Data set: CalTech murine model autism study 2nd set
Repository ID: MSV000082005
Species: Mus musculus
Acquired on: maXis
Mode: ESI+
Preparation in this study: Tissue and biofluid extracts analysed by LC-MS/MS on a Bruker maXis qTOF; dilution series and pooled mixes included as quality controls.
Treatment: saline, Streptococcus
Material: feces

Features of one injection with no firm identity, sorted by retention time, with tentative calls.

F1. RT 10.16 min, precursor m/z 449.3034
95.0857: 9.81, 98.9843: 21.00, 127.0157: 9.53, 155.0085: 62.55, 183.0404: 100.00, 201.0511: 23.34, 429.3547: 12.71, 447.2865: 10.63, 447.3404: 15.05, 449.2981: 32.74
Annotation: Ion formula probably C23H46O6P+.
Chance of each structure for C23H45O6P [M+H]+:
CCCCCC=CCC=CCCCCCCCCOCC(O)COP(=O)(O)OCC (in silico): 0.10
CCCCCCCCC=CCCCCCCCC1OCC(COP(=O)(OC)OC)O1: 0.05
other: 0.85
Annotated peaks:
95.0857 C7H11+
98.9843 H4O4P+
127.0157 C2H8O4P+
183.0404 C5H12O5P+
201.0511 C5H14O6P+
449.2981 C23H46O6P+ precursor

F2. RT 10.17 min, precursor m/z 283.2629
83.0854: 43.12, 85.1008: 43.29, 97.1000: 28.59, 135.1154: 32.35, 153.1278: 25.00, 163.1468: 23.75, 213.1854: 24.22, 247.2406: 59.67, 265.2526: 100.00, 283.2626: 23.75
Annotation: Composition C18H35O2+; not identified further. A better scan would help confirm this.
Annotated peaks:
83.0854 C6H11+
85.1008 C6H13+ (loss of C12H22O2)
97.1000 C7H13+ (loss of C11H22O2)
135.1154 C10H15+ (loss of C8H20O2)
153.1278 C10H17O+ (loss of C8H18O)
247.2406 C18H31+ (loss of 2 H2O)
265.2526 C18H33O+ (loss of H2O)
283.2626 C18H35O2+ precursor

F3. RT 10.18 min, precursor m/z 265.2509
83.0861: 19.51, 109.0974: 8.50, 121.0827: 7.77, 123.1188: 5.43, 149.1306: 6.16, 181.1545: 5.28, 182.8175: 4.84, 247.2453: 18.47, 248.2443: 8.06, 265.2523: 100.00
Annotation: Composition C18H33O+; not identified further. A better scan would help confirm this.

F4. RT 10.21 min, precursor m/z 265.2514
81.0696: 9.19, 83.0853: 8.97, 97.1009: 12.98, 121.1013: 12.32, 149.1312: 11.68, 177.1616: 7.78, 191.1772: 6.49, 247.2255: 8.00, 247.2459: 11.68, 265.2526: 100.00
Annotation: Composition C18H33O+; not identified further.

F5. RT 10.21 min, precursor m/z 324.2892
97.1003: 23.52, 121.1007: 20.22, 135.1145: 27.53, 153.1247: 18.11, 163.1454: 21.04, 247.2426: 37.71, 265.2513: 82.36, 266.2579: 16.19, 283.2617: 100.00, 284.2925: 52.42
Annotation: Composition C20H38NO2+; not identified further. A better scan would help confirm this.
Annotated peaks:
97.1003 C7H13+
121.1007 C9H13+
265.2513 C18H33O+ (loss of C2H5NO)
283.2617 C18H35O2+ (loss of C2H3N)

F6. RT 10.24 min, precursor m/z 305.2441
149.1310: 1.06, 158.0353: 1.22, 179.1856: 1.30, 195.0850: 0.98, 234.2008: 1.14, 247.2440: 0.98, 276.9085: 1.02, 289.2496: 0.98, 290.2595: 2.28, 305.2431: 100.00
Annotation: Composition C18H34NaO2+; not identified further. This ion alone may not settle the call.

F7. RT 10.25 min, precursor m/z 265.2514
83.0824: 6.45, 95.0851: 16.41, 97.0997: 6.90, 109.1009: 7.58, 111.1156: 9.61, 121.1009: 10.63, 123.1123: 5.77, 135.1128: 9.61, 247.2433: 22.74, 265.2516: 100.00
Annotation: Composition C18H33O+; not identified further. A better scan would help confirm this.

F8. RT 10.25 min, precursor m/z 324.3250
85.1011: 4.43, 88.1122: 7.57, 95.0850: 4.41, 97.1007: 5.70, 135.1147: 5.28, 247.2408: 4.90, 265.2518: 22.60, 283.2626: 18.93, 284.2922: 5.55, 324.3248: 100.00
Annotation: Ion formula probably C21H42NO+.

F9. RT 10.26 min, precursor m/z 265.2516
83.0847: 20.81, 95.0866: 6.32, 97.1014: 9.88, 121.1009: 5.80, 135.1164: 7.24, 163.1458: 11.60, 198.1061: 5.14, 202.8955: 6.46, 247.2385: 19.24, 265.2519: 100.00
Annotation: Composition C18H33O+; not identified further.

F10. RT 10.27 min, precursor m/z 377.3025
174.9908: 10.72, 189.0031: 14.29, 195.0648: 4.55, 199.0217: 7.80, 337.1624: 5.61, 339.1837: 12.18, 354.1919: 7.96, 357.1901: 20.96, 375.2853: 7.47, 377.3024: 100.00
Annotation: Ion formula probably C24H41O3+. A better scan would help confirm this.

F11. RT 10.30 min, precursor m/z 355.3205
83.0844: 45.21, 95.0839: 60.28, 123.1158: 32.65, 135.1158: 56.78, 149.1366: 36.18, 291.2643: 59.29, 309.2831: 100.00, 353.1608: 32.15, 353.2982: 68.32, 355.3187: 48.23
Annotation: Ion formula probably C22H43O3+. A better scan would help confirm this. Some main peaks are unassigned, so the spectrum may be mixed.

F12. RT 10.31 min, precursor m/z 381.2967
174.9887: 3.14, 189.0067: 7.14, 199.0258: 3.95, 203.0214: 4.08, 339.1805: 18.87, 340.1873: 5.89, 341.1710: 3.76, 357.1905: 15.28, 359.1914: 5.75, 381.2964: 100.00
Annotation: Composition C21H42NaO4+; not identified further. This ion alone may not settle the call.

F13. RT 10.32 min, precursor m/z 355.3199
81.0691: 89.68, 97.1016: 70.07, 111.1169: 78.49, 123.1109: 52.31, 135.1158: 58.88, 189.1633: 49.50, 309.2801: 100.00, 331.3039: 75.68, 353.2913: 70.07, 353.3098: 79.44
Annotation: Ion formula probably C22H43O3+.

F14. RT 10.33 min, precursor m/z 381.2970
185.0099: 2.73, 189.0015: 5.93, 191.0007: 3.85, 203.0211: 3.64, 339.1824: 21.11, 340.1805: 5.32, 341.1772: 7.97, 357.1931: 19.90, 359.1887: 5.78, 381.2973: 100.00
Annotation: Composition C21H42NaO4+; not identified further. This ion alone may not settle the call.

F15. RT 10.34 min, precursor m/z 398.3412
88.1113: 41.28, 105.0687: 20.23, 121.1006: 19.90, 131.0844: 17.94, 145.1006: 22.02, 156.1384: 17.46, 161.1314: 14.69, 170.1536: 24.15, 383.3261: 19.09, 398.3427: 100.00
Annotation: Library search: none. Formula candidates: C27H44NO+ (51% of fragment height). Top candidate: [M+H]+ of C27H43NO. Assuming C27H44NO+: fragments: 170.1536 C10H20NO+, 161.1314 C12H17+, 156.1384 C9H18NO+, 145.1006 C11H13+, 131.0844 C10H11+, 121.1006 C9H13+, 105.0687 C8H9+, 88.1113 C5H14N+.

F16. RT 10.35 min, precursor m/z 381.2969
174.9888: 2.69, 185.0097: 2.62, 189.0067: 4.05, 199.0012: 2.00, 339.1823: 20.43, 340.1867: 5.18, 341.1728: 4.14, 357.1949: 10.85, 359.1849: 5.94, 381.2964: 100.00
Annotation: Composition C21H42NaO4+; not identified further. This ion alone may not settle the call.

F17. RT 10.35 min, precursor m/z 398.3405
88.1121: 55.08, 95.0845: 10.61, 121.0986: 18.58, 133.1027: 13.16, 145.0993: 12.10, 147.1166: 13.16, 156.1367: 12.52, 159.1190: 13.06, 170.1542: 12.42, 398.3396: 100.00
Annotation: Composition C27H44NO+; not identified further. A better scan would help confirm this.
Annotated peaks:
88.1121 C5H14N+
95.0845 C7H11+
147.1166 C11H15+
156.1367 C9H18NO+
170.1542 C10H20NO+
398.3396 C27H44NO+ precursor

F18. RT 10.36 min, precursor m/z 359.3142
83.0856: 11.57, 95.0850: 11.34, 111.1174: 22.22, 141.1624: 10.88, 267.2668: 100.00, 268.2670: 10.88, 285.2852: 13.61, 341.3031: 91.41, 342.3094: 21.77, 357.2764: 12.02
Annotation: Likely the lipid MG 18:0 (C21H42O4, [M+H]+).
Annotated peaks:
83.0856 C6H11+
95.0850 C7H11+
111.1174 C8H15+
141.1624 C10H21+
267.2668 C18H35O+ (loss of C3H8O3)
341.3031 C21H41O3+ (loss of H2O)

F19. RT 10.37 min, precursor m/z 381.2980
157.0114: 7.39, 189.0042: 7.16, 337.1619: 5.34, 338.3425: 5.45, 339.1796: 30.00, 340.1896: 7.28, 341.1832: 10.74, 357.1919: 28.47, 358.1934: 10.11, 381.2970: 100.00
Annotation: Composition C21H42NaO4+; not identified further. This ion alone may not settle the call.

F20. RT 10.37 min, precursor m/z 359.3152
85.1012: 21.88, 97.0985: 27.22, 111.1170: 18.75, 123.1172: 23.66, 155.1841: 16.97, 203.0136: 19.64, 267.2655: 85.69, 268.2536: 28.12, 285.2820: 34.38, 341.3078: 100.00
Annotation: Composition C21H43O4+; not identified further. Some main peaks are unassigned, so the spectrum may be mixed.

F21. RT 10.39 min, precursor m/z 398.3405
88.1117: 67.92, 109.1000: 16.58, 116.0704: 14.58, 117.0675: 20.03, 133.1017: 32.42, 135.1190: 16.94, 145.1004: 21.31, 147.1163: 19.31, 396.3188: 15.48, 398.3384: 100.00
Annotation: C27H44NO+; most likely C27H43NO as [M+H]+. No structure assigned.

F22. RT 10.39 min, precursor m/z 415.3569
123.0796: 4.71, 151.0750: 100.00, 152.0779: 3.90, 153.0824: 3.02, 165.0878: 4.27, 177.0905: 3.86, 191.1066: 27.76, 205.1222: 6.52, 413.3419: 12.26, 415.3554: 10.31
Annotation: Ion formula probably C28H47O2+.
Chance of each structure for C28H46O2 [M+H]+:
CC(C)=CCCC(C)CCCC(C)CCCC1(C)CCc2cc(O)c(C)c(C)c2O1: 0.28
CC(C)=CCCC(C)CCCC(C)CCCC1(C)CCc2c(C)c(O)cc(C)c2O1: 0.13
other: 0.59
Annotated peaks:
123.0796 C8H11O+
151.0750 C9H11O2+
191.1066 C12H15O2+
205.1222 C13H17O2+
415.3554 C28H47O2+ precursor

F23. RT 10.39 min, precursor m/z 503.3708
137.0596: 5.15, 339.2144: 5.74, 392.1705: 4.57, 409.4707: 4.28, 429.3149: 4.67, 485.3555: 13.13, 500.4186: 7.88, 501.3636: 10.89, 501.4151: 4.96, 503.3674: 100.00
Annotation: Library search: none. No confident formula. By mass alone: 137.0596 C8H9O2+.

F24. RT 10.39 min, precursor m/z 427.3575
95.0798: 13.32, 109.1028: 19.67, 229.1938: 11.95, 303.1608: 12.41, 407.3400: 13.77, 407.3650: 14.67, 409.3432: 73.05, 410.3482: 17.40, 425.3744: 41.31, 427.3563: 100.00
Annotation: Ion formula probably C29H47O2+.

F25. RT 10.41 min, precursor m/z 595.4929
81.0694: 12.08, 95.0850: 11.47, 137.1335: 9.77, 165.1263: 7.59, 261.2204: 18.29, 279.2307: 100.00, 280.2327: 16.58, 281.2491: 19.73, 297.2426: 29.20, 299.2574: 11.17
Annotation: C36H67O6+; most likely C36H66O6 as [M+H]+. No structure assigned.
Chance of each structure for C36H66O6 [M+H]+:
CCCCCCC(O)CC1OC1CCCCCCCC(=O)OC(CC=CCCCCCCCC(=O)O)CCCCCC: 0.07
other: 0.93
Annotated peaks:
81.0694 C6H9+
95.0850 C7H11+
165.1263 C11H17O+
261.2204 C18H29O+
279.2307 C18H31O2+
297.2426 C18H33O3+
299.2574 C18H35O3+

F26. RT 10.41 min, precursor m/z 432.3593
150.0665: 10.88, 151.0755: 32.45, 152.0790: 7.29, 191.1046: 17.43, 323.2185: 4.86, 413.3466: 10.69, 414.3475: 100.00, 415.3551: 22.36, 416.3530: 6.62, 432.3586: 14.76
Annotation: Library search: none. Formula candidates: C24H51NO3P+ (43% of fragment height); C26H46N3O2+ (57% of fragment height). Losses from the precursor: H2O to 414.3475. By mass alone: 151.0755 C9H11O2+.

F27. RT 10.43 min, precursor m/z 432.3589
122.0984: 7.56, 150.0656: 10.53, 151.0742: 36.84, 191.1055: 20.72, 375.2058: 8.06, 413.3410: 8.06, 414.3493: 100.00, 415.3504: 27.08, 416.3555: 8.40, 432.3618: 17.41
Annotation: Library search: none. Formula candidates: C24H51NO3P+ (43% of fragment height). Losses from the precursor: H2O to 414.3493.

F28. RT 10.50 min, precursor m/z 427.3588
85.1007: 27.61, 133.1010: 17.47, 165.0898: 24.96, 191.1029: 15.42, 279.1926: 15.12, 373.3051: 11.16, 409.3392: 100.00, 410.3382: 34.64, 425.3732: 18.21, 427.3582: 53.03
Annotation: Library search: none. No confident formula. By mass alone: 133.1010 C10H13+, 85.1007 C6H13+.

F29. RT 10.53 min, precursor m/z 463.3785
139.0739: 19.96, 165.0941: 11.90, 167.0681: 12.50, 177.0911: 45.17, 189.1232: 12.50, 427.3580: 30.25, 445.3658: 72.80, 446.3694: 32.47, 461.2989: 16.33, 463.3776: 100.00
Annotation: Composition C29H51O4+; not identified further. A better scan would help confirm this.

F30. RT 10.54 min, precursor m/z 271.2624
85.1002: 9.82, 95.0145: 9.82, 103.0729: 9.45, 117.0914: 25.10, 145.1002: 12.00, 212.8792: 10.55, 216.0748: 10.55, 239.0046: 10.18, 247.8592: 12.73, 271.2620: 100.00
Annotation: Ion formula probably C17H35O2+. A better scan would help confirm this.

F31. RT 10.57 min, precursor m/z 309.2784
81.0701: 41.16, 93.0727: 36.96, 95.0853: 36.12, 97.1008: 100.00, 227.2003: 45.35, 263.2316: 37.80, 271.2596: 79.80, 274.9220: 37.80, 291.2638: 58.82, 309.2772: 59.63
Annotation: Composition C20H37O2+; not identified further. Some main peaks are unassigned, so the spectrum may be mixed.

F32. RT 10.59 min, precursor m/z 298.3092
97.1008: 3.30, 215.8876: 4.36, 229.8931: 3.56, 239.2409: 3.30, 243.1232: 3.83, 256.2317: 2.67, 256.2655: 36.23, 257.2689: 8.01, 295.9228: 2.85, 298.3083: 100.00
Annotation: Composition C19H40NO+; not identified further.

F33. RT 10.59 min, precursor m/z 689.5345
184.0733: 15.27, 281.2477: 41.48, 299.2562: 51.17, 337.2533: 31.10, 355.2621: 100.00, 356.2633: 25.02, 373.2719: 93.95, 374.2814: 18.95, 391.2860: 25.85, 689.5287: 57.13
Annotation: Ion formula probably C42H73O7+. A better scan would help confirm this.
Annotated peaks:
281.2477 C18H33O2+
299.2562 C18H35O3+
355.2621 C24H35O2+
373.2719 C24H37O3+
374.2814 C24H38O3+•
689.5287 C42H73O7+ precursor

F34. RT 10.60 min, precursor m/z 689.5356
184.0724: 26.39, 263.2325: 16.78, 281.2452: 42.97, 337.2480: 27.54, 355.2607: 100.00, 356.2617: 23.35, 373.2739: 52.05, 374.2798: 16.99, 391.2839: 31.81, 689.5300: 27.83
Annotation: Ion formula probably C42H73O7+. A better scan would help confirm this.
Annotated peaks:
184.0724 C9H12O4+•
281.2452 C18H33O2+
355.2607 C24H35O2+
373.2739 C24H37O3+
391.2839 C24H39O4+
689.5300 C42H73O7+ precursor
